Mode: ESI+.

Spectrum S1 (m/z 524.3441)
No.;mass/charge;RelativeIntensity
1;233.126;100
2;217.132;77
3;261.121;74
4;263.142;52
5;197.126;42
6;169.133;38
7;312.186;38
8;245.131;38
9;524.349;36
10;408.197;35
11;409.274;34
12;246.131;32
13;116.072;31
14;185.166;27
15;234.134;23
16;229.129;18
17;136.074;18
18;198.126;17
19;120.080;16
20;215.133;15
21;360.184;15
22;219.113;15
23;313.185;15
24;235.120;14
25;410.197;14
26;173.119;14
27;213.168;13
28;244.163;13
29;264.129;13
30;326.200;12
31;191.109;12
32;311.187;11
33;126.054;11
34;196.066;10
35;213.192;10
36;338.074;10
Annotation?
Main product ions: 263.142 C19H19O+, 217.132 C13H17N2O+, 169.133 C9H17N2O+. Best ion formula, uncertain: C26H46N5O6+. Confidence 0.69. Retention time: 175 s.

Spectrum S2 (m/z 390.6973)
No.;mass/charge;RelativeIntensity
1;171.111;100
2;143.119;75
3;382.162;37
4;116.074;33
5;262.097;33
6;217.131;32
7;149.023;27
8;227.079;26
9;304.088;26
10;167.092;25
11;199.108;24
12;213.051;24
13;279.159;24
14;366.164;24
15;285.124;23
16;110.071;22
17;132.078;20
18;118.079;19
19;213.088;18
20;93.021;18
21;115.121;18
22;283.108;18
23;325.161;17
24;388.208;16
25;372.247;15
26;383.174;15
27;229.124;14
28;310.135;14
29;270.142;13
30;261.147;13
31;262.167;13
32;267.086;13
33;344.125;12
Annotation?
Fragments with one fitting formula: 143.119 C7H15N2O+, 115.121 C6H15N2+. Retention time: 191 s.

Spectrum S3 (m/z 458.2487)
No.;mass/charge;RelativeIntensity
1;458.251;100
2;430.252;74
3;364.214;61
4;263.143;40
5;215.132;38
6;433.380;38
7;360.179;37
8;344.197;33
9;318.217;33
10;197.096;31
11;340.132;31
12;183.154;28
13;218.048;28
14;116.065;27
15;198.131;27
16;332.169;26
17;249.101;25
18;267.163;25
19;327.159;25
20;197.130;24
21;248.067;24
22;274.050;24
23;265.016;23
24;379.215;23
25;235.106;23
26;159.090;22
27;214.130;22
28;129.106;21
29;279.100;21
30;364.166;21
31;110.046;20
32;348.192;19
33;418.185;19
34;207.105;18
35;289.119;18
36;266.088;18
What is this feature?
Mass differences fit CO to 430.252. Retention time: 178 s.

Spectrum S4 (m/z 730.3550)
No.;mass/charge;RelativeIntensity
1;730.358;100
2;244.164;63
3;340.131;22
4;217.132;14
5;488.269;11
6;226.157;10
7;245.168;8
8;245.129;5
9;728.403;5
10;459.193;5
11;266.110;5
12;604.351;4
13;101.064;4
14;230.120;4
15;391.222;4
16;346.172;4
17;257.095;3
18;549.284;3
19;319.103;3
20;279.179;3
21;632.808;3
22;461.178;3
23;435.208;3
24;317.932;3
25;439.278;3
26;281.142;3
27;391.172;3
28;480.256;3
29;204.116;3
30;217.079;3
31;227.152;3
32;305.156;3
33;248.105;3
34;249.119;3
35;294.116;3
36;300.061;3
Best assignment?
Ion C35H52N7O8S+, likely [M+H]+ of C35H51N7O8S; structure open. Class: Polypeptides. A better scan would help confirm this. Confidence 0.92. Retention time: 177 s.
Chance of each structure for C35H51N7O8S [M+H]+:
- 0.20 CSCCC(NC(=O)C1CCC(=O)N1)C(=O)N1CCCC1C(=O)NC(Cc1ccccc1)C(=O)N1CCCC1C(=O)NC(CCCCN)C(=O)O (in silico)
- 0.80 not listed

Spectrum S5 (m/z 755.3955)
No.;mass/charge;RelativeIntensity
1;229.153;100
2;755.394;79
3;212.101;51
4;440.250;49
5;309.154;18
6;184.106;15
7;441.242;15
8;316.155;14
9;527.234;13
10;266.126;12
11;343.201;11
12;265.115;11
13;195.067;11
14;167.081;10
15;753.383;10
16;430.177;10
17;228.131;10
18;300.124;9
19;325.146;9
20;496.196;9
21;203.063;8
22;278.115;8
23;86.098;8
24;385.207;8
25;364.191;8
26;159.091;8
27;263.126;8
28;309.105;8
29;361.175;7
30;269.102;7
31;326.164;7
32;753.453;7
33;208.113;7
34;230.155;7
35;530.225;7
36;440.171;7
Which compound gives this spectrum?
Ion C33H55N8O12+, likely [M+H]+ of C33H54N8O12; structure open. A better scan would help confirm this. Confidence 0.82. Retention time: 170 s.

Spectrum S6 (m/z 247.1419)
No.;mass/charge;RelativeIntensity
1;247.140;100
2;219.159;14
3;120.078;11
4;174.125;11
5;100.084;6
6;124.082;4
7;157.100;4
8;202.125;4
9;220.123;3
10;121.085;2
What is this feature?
Composition C14H19N2O2+; not identified further. A better scan would help confirm this. Retention time: 189 s.

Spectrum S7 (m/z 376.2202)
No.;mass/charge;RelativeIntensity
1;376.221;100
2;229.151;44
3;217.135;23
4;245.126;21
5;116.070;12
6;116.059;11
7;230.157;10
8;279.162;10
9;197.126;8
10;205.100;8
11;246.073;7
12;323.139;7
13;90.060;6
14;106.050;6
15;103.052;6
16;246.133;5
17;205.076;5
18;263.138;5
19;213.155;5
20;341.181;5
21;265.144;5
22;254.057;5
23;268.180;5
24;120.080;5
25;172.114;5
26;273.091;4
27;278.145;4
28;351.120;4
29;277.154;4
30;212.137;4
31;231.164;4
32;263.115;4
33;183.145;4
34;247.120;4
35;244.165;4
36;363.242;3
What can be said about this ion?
Mass differences fit H2O + NH3 to 341.181. Assigned ions: 245.126 C14H17N2O2+, 217.135 C13H17N2O+, 197.126 C10H17N2O2+, 116.070 C5H10NO2+. Best ion formula, uncertain: C20H30N3O4+. Confidence 0.58. Retention time: 174 s.
Chance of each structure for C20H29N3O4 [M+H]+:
- 0.38 Phe-Pro-Ile, CCC(C)C(NC(=O)C1CCCN1C(=O)C(N)Cc1ccccc1)C(=O)O
- 0.07 CC(C)C(NC(=O)C1CCN(C(=O)C(N)Cc2ccccc2)CC1)C(=O)O
- 0.55 not listed

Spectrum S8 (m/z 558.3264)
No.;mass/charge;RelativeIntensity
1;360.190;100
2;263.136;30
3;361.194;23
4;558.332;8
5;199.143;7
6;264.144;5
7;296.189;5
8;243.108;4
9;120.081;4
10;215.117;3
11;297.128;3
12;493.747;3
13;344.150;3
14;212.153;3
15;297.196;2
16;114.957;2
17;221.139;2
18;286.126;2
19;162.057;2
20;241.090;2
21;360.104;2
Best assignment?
Tentatively CC(C)C(N)C(=O)NC(C(=O)N1CCCC1C(=O)N1CCCC1C(=O)NC(Cc1ccccc1)C(=O)O)C(C)C or a related isomer (C29H43N5O6, [M+H]+). Class: Polypeptides. Confidence 0.65. Retention time: 189 s.
Chance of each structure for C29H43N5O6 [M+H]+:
- 0.65 CC(C)C(N)C(=O)NC(C(=O)N1CCCC1C(=O)N1CCCC1C(=O)NC(Cc1ccccc1)C(=O)O)C(C)C
- 0.35 not listed

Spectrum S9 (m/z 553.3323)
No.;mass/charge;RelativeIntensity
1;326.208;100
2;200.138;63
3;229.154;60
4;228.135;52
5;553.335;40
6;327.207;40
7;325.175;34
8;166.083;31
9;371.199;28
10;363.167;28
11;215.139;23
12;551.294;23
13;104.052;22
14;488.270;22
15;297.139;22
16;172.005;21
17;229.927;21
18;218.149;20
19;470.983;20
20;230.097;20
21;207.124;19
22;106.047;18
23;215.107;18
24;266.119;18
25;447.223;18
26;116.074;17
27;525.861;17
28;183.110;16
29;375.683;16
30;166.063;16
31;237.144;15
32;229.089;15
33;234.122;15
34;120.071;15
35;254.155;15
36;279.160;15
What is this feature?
Tentatively CCC(C)C(NC(=O)C(N)CC(N)=O)C(=O)N1CCCC1C(=O)N1CCCC1C(=O)NC(CC(C)C)C(=O)O or a related isomer (C26H44N6O7, [M+H]+). Class: Polypeptides. A better scan would help confirm this. Confidence 0.52. Retention time: 188 s.
Chance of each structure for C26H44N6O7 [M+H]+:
- 0.32 CCC(C)C(NC(=O)C(N)CC(N)=O)C(=O)N1CCCC1C(=O)N1CCCC1C(=O)NC(CC(C)C)C(=O)O
- 0.05 CCC(C)C(NC(=O)C1CCCN1C(=O)C1CCCN1C(=O)C(NC(=O)C(N)CC(N)=O)C(C)CC)C(=O)O (in silico)
- 0.03 CC(C)CC(NC(=O)C1CCCN1C(=O)C1CCCN1C(=O)C(NC(=O)C(N)CCC(N)=O)C(C)C)C(=O)O (in silico)
- 0.60 not listed

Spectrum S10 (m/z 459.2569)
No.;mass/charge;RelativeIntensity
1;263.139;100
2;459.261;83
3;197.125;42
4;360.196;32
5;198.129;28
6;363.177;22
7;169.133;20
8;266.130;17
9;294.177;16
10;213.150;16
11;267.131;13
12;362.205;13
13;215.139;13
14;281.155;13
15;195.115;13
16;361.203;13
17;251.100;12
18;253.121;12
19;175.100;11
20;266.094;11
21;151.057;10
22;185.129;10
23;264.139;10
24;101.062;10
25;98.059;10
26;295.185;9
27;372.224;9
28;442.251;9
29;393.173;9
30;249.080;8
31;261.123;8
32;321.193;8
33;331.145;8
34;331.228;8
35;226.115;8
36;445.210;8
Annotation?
Best ion formula, uncertain: C24H35N4O5+. A better scan would help confirm this. Confidence 0.76. Retention time: 172 s.
Chance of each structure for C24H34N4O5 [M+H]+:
- 0.06 CC(C)C(N)C(=O)N1CCCC1C(=O)N1CCCC1C(=O)NC(Cc1ccccc1)C(=O)O (in silico)
- 0.04 CC(C)C(N)C(=O)N1CCCC1C(=O)NC(Cc1ccccc1)C(=O)N1CCCC1C(=O)O (in silico)
- 0.90 not listed

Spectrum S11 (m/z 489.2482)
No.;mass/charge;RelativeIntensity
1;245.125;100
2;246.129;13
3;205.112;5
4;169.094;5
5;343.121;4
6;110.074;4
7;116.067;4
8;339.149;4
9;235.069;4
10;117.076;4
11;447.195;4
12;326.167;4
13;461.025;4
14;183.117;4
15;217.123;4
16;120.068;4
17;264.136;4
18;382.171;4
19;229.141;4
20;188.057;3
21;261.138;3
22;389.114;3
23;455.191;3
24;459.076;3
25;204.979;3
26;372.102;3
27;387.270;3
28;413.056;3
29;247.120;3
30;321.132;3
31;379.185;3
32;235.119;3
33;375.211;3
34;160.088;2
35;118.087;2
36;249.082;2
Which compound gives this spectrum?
Peaks explained: 339.149 C23H19N2O+, 235.069 C11H11N2O4+. Best ion formula, uncertain: C28H33N4O4+. Confidence 0.84. Retention time: 171 s.

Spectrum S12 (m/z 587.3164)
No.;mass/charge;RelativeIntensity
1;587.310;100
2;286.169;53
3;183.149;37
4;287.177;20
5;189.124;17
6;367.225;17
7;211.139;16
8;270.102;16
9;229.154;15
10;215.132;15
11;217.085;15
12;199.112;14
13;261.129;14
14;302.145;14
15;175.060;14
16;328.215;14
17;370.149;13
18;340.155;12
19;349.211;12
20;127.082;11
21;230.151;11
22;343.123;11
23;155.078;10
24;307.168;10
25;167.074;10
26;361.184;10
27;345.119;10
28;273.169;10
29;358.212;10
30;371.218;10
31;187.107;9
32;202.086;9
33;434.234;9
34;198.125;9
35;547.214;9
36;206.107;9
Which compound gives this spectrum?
Ion C29H43N6O7+, likely [M+H]+ of C29H42N6O7; structure open. A better scan would help confirm this. Confidence 0.74. Retention time: 186 s.
Chance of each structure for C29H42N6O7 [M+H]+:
- 0.09 CC(C)CC(NC(=O)C1CCCN1C(=O)C(Cc1ccccc1)NC(=O)C1CCCN1C(=O)CN)C(=O)NCC(=O)O (in silico)
- 0.04 CCC(C)C(NC(=O)C1CCCN1C(=O)C(Cc1ccccc1)NC(=O)C1CCCN1C(=O)CN)C(=O)NCC(=O)O (in silico)
- 0.87 not listed

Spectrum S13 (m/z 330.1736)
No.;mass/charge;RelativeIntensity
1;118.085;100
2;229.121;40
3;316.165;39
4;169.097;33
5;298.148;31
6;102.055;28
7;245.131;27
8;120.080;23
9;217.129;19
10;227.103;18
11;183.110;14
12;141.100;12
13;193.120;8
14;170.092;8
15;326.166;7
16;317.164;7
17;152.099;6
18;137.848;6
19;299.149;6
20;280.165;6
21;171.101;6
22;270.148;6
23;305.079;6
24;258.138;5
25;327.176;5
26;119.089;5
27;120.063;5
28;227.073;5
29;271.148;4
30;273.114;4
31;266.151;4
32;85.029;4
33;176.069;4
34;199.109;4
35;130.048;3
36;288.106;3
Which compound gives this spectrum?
Mass differences fit CH4O to 298.148. Fragments with one fitting formula: 118.085 C5H12NO2+, 102.055 C4H8NO2+. Retention time: 180 s.

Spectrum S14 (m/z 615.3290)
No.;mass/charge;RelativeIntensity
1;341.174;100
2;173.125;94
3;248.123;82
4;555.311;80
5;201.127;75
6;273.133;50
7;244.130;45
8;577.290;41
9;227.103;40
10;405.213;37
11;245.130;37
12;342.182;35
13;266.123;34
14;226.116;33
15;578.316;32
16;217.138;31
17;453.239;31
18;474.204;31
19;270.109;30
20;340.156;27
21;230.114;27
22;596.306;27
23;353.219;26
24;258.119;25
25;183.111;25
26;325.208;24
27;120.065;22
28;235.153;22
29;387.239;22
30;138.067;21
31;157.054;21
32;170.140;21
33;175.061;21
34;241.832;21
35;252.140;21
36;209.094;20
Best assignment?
Mass differences fit C2H4O2 to 555.311. Fragments with one fitting formula: 120.065 C4H10NO3+. Retention time: 184 s.

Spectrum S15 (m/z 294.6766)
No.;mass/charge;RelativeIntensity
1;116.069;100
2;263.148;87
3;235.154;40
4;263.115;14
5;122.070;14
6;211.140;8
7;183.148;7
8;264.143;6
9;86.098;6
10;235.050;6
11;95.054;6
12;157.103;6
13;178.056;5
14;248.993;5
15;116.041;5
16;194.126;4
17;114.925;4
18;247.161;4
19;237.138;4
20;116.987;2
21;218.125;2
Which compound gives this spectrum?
Fragments with one fitting formula: 86.098 C5H12N+. Retention time: 172 s.

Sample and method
Organism: Staphylococcus aureus
Instrument: maXis
Study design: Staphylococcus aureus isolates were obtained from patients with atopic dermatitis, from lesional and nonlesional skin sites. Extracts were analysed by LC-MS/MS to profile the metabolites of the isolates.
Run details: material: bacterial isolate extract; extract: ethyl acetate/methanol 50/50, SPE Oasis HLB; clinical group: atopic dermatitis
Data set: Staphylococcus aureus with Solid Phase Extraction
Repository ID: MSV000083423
